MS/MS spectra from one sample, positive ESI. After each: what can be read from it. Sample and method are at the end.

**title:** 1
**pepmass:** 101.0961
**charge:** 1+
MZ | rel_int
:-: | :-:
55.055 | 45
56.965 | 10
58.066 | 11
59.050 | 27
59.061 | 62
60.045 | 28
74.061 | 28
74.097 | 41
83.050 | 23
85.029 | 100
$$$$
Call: Best ion formula, uncertain: C6H13O+. Much of the strong signal is not assigned to this ion. Retention time: 541 s.

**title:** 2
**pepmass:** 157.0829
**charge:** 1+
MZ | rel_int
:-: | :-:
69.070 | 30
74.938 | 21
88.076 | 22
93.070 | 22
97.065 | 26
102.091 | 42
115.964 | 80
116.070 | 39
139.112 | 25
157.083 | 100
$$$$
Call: Composition C6H14NaO3+; not identified further. Another ion of the same compound would help confirm this. Much of the strong signal is not assigned to this ion. Retention time: 542 s.

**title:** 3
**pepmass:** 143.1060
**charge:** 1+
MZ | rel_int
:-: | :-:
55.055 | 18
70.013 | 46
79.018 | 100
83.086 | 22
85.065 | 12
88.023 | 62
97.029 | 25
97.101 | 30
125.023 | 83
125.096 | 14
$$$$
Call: C8H15O2+; most likely C8H14O2 as [M+H]+. No structure assigned. Much of the strong signal is not assigned to this ion. Retention time: 542 s.

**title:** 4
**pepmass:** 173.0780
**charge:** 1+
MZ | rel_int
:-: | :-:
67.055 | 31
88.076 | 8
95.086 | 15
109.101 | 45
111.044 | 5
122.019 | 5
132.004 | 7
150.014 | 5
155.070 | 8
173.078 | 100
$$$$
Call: Best ion formula, uncertain: C6H14NaO4+. A better scan would help confirm this. Retention time: 544 s.

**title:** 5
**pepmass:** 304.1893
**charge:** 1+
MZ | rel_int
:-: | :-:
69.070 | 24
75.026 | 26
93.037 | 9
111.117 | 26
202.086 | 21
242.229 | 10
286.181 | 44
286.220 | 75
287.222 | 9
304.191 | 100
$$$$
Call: Best ion formula, uncertain: C18H26NO3+. Another ion of the same compound would help confirm this. Retention time: 545 s.

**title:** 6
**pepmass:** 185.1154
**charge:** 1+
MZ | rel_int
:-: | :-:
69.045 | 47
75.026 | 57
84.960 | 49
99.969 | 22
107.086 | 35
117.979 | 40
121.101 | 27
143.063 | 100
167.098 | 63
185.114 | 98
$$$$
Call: Mass differences fit CH2O2 + H2O to 121.101. Low-mass fragments fit 121.101 C9H13+, 107.086 C8H11+. Retention time: 545 s.

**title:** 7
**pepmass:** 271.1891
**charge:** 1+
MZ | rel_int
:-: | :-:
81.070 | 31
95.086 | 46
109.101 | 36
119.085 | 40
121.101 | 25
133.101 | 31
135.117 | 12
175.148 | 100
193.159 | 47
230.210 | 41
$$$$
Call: C15H27O4+; most likely C15H26O4 as [M+H]+. No structure assigned. Retention time: 546 s.
Fragment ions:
  193.159: C13H21O+ (C2H6O3 lost)
  175.148: C13H19+ (C2H8O4 lost)
  135.117: C10H15+
  133.101: C10H13+
  121.101: C9H13+
  119.085: C9H11+
  109.101: C8H13+
  95.086: C7H11+
  81.070: C6H9+

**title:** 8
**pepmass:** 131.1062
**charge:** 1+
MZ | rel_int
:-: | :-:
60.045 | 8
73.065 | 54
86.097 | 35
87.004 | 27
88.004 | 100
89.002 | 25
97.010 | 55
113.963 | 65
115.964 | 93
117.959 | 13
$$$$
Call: Low-mass fragments fit 86.097 C5H12N+, 73.065 C4H9O+, 60.045 C2H6NO+. Possible markers: 86.097 (leucine or isoleucine immonium). Retention time: 546 s.

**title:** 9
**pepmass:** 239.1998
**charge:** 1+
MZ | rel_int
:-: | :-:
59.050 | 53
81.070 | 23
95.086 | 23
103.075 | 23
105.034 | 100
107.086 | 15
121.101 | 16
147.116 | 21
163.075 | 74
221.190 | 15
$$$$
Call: C15H27O2+; most likely C15H26O2 as [M+H]+. No structure assigned. Retention time: 546 s.

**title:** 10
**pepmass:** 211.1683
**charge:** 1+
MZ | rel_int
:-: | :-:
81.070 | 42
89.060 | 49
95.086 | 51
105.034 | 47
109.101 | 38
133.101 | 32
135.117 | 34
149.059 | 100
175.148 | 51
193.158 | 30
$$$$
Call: Composition C13H23O2+; not identified further. A better scan would help confirm this. Retention time: 547 s.
Fragment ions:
  193.158: C13H21O+ (H2O lost)
  175.148: C13H19+ (2 H2O lost)
  135.117: C10H15+ (C3H8O2 lost)
  133.101: C10H13+ (C3H10O2 lost)
  109.101: C8H13+
  95.086: C7H11+
  81.070: C6H9+

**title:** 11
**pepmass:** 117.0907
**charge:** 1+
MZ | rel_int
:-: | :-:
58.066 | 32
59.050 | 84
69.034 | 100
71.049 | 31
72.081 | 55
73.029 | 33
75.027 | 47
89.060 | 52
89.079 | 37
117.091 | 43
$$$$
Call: Best ion formula, uncertain: C6H13O2+. Retention time: 548 s.
Fragment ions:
  117.091: precursor
  89.060: C4H9O2+ (C2H4 lost)
  73.029: C3H5O2+ (C3H8 lost)
  71.049: C4H7O+ (C2H6O lost)
  69.034: C4H5O+ (C2H8O lost)
  59.050: C3H7O+ (C3H6O lost)

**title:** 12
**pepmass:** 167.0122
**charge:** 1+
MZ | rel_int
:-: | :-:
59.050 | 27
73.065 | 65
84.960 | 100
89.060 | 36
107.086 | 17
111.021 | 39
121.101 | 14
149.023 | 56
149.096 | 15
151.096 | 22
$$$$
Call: Unknown. Retention time: 548 s.

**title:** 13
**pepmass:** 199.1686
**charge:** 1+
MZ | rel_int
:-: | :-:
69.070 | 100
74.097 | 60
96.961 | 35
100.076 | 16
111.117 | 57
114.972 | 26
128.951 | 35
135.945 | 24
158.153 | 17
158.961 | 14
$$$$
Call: Composition C12H23O2+; not identified further. A better scan would help confirm this. Much of the strong signal is not assigned to this ion. Retention time: 549 s.

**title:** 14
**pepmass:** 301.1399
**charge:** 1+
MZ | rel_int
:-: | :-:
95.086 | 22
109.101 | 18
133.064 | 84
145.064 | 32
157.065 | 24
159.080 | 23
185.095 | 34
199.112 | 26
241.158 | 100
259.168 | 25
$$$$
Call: Best ion formula, uncertain: C16H22NaO4+. A better scan would help confirm this. Retention time: 551 s.
Fragment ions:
  199.112: C14H15O+
  185.095: C13H13O+
  159.080: C11H11O+
  157.065: C11H9O+
  145.064: C10H9O+
  133.064: C9H9O+
  109.101: C8H13+
  95.086: C7H11+

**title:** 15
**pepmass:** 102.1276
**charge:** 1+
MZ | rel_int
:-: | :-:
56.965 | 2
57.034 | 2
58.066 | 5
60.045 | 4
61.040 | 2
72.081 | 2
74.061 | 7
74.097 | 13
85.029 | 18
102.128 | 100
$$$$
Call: C6H16N+; most likely C6H15N as [M+H]+. No structure assigned. Retention time: 552 s.

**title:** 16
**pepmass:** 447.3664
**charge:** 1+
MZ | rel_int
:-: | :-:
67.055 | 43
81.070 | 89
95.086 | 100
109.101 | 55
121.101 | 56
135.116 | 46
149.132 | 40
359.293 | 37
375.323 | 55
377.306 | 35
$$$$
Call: Best ion formula, uncertain: C25H51O6+. Retention time: 552 s.
Fragment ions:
  377.306: C24H41O3+ (CH10O3 lost)
  359.293: C24H39O2+ (CH12O4 lost)
  149.132: C11H17+
  135.116: C10H15+
  121.101: C9H13+
  109.101: C8H13+
  95.086: C7H11+
  81.070: C6H9+
  67.055: C5H7+

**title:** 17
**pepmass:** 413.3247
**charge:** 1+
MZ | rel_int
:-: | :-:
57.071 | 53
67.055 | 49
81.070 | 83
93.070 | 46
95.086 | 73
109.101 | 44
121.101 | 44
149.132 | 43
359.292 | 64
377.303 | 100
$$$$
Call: C24H45O5+; most likely C24H44O5 as [M+H]+. No structure assigned. Retention time: 553 s.
Fragment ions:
  149.132: C11H17+
  121.101: C9H13+
  109.101: C8H13+
  95.086: C7H11+
  93.070: C7H9+
  81.070: C6H9+
  67.055: C5H7+
  57.071: C4H9+

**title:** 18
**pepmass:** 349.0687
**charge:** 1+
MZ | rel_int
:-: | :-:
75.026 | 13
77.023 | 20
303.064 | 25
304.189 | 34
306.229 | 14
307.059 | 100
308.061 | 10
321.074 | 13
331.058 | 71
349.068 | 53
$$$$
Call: Mass differences fit CO to 321.074, C2H2O to 307.059, CH2O2 to 303.064. Low-mass fragments fit 77.023 C2H5O3+. Retention time: 554 s.

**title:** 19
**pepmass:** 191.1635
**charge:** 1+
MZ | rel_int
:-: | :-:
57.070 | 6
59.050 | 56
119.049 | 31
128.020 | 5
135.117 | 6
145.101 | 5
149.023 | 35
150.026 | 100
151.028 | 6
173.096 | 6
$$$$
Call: Best ion formula, uncertain: C10H23O3+. Much of the strong signal is not assigned to this ion. Retention time: 555 s.

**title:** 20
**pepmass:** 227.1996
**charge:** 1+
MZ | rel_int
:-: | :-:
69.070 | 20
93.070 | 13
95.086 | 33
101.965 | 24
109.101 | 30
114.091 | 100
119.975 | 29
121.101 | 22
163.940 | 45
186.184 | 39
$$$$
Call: Best ion formula, uncertain: C14H27O2+. Much of the strong signal is not assigned to this ion. Retention time: 556 s.

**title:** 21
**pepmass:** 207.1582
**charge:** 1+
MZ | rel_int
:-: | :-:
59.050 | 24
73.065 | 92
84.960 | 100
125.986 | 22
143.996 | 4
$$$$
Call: Composition C10H23O4+; not identified further. A better scan would help confirm this. Retention time: 556 s.

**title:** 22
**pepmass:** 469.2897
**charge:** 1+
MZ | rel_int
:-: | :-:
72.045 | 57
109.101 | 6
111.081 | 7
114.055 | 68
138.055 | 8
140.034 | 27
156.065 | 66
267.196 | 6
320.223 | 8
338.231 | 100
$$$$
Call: Best ion formula, uncertain: C24H41N2O7+. Retention time: 557 s.
Fragment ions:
  267.196: C16H27O3+
  156.065: C7H10NO3+
  140.034: C6H6NO3+
  138.055: C7H8NO2+
  114.055: C5H8NO2+
  111.081: C7H11O+
  109.101: C8H13+
  72.045: C3H6NO+

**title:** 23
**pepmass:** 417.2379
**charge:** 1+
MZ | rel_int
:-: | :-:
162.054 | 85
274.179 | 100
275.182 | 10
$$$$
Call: Best ion formula, uncertain: C23H38KO4+. Another ion of the same compound would help confirm this. Much of the strong signal is not assigned to this ion. Retention time: 557 s.

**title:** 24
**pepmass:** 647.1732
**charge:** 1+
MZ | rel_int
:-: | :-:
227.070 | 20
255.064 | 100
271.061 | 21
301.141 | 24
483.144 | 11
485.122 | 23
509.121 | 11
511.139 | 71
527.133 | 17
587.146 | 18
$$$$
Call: Best ion formula, uncertain: C34H31O13+. Retention time: 558 s.
Fragment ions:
  527.133: C30H23O9+
  511.139: C30H23O8+
  509.121: C30H21O8+
  485.122: C28H21O8+
  483.144: C29H23O7+
  271.061: C15H11O5+
  255.064: C15H11O4+
  227.070: C14H11O3+

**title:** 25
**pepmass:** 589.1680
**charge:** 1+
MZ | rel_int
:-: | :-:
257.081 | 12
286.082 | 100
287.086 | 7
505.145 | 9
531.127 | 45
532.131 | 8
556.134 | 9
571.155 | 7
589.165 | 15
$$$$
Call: Tentatively 2-hydroxydihydronigerone, COc1cc(OC)c2c(O)c3c(c(-c4c5cc(OC)cc(OC)c5c(O)c5c(=O)cc(C)oc45)c2c1)OC(C)(O)CC3=O or a related isomer (C32H28O11, [M+H]+). Retention time: 558 s.
Fragment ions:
  589.165: precursor
  531.127: C29H23O10+ (C3H6O lost)
  286.082: C16H14O5+•
  257.081: C15H13O4+
Possible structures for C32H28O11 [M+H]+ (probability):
  Aurasperone E, COc1cc(OC)c2c(O)c3c(=O)cc(C)oc3c(-c3c(OC)cc4cc5c(c(O)c4c3OC)C(=O)CC(C)(O)O5)c2c1 0.07
  Rubasperone F, COc1cc(OC)c2c(O)c3c(=O)cc(C)oc3c(-c3c(OC)cc(OC)c4c(O)c5c(cc34)OC(C)(O)CC5=O)c2c1 0.04
  2-hydroxydihydronigerone, COc1cc(OC)c2c(O)c3c(c(-c4c5cc(OC)cc(OC)c5c(O)c5c(=O)cc(C)oc45)c2c1)OC(C)(O)CC3=O 0.03
  other 0.86

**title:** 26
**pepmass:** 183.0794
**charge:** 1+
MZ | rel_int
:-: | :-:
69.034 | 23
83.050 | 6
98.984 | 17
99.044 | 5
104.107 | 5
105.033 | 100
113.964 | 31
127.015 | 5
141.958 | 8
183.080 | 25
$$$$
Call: Likely Benzophenone, O=C(c1ccccc1)c1ccccc1 (C13H10O, [M+H]+). Retention time: 558 s.
Fragment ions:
  183.080: precursor
  105.033: C7H5O+ benzoyl
  83.050: C5H7O+
  69.034: C4H5O+
Possible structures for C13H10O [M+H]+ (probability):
  Benzophenone, O=C(c1ccccc1)c1ccccc1 0.79
  1-phenylhepta-3,5-diyn-1-one, CC#CC#CCC(=O)c1ccccc1 0.04
  other 0.17

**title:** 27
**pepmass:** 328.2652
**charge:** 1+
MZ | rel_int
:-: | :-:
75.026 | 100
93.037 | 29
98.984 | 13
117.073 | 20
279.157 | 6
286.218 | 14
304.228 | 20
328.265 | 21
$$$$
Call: Candidate ion formulas, none certain: C19H38NOS+, score 0.11. Retention time: 561 s.

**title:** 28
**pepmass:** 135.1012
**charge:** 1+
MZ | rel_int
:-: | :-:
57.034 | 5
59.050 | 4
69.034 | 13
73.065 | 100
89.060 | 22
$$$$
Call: Likely 2-(2-Ethoxyethoxy)ethanol, CCOCCOCCO (C6H14O3, [M+H]+). Likely class: Organooxygen compounds. Retention time: 561 s.
Fragment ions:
  89.060: C4H9O2+ (C2H6O lost)
  73.065: C4H9O+ (*CCOCC)
  69.034: C4H5O+ (C2H10O2 lost)
  59.050: C3H7O+ (C3H8O2 lost)
  57.034: C3H5O+ (C3H10O2 lost)
Possible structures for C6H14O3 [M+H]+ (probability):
  2-(2-Ethoxyethoxy)ethanol, CCOCCOCCO 0.77
  other 0.23

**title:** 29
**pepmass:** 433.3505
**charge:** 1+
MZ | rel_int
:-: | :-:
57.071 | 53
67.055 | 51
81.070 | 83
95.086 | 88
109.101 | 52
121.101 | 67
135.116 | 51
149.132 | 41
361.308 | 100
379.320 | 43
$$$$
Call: Mass differences fit 3 H2O to 379.320. Low-mass fragments fit 149.132 C11H17+, 135.116 C10H15+, 121.101 C9H13+, 109.101 C8H13+, 95.086 C7H11+, 81.070 C6H9+, 67.055 C5H7+, 57.071 C4H9+. Retention time: 562 s.

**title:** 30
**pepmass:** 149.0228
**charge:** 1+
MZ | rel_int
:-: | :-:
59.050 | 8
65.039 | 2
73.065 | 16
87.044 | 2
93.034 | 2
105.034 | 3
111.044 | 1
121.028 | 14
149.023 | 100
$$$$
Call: Composition C8H5O3+; not identified further. Retention time: 563 s.

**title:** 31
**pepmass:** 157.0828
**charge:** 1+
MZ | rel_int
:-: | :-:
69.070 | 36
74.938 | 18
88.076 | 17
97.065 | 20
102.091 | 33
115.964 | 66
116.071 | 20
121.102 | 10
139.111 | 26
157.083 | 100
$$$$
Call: Composition C6H14NaO3+; not identified further. Another ion of the same compound would help confirm this. Much of the strong signal is not assigned to this ion. Retention time: 563 s.

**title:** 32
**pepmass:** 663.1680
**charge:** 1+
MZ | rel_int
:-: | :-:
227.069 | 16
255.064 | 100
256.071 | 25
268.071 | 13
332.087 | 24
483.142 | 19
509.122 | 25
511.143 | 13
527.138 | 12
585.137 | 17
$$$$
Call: Best ion formula, uncertain: C34H31O14+. Retention time: 564 s.
Fragment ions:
  585.137: C32H25O11+ (C2H6O3 lost)
  509.122: C30H21O8+
  483.142: C29H23O7+
  255.064: C15H11O4+
Possible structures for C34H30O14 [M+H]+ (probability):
  Viriditoxin, COC(=O)CC1Cc2cc3c(-c4c(OC)cc(O)c5c(O)c6c(cc45)CC(CC(=O)OC)OC6=O)c(OC)cc(O)c3c(O)c2C(=O)O1 0.22
  other 0.78

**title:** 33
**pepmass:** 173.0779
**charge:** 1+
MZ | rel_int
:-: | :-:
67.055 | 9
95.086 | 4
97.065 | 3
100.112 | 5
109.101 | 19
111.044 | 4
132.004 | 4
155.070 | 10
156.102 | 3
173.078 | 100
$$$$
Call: Best ion formula, uncertain: C6H14NaO4+. A better scan would help confirm this. Retention time: 565 s.

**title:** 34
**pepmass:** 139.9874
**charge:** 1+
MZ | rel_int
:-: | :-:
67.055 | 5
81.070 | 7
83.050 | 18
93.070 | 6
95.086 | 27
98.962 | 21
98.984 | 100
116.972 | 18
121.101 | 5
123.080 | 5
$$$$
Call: Unknown. Retention time: 567 s.

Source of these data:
The study covers: Bacteria, Fungi
MS platform: Q Exactive Plus
Preparation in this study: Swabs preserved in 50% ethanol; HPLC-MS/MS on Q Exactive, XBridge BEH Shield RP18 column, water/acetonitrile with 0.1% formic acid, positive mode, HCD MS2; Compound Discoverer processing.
Material: building material coupon swab
Setting: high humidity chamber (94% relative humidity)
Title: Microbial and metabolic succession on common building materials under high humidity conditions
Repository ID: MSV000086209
